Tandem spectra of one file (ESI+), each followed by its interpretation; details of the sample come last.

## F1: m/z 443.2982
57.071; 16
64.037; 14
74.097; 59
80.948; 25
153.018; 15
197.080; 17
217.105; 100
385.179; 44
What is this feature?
Composition C22H44NaO7+; not identified further. This scan alone may not settle the call. Retention 10.3 min.

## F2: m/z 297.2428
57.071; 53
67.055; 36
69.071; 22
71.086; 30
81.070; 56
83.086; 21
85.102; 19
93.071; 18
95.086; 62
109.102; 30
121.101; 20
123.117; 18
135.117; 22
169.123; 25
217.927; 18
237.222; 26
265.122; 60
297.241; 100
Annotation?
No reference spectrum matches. No formula scored well. Losses from the precursor: C2H4O2 to 237.222. Fragments with one fitting formula: 169.123 C10H17O2+, 135.117 C10H15+, 123.117 C9H15+, 121.101 C9H13+, 109.102 C8H13+, 95.086 C7H11+, 93.071 C7H9+, 85.102 C6H13+, 83.086 C6H11+, 81.070 C6H9+, 71.086 C5H11+, 67.055 C5H7+. Retention 10.3 min.

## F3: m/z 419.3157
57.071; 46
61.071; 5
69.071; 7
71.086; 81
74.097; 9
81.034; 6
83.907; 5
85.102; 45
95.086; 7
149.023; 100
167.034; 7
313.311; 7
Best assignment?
C26H43O4+; most likely C26H42O4 as [M+H]+. No structure assigned. Likely class: Benzene and substituted derivatives. Retention 10.3 min.
Chance of each structure for C26H42O4 [M+H]+: 30% Diisononyl phthalate, CC(C)CCCCCCOC(=O)c1ccccc1C(=O)OCCCCCCC(C)C; 5% Bis(3,5,5-trimethylhexyl) phthalate, CC(CCOC(=O)c1ccccc1C(=O)OCCC(C)CC(C)(C)C)CC(C)(C)C; 3% bis(2,4-dimethylheptyl) benzene-1,2-dicarboxylate, CCCC(C)CC(C)COC(=O)c1ccccc1C(=O)OCC(C)CC(C)CCC; 62% other
Fragment ions: m/z 57.071 C4H9+; m/z 69.071 C5H9+; m/z 71.086 C5H11+; m/z 81.034 C5H5O+; m/z 85.102 C6H13+; m/z 95.086 C7H11+; m/z 149.023 C8H5O3+; m/z 167.034 C8H7O4+

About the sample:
Source given for the study: environmental samples
MS platform: Q Exactive HF
Preparation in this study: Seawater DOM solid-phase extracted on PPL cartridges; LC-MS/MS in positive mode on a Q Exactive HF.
Setting: incubation experiment E2
Material: seawater dissolved organic matter
Method: LC-MS/MS positive mode, Q Exactive HF
Extract: PPL solid-phase extraction
Project: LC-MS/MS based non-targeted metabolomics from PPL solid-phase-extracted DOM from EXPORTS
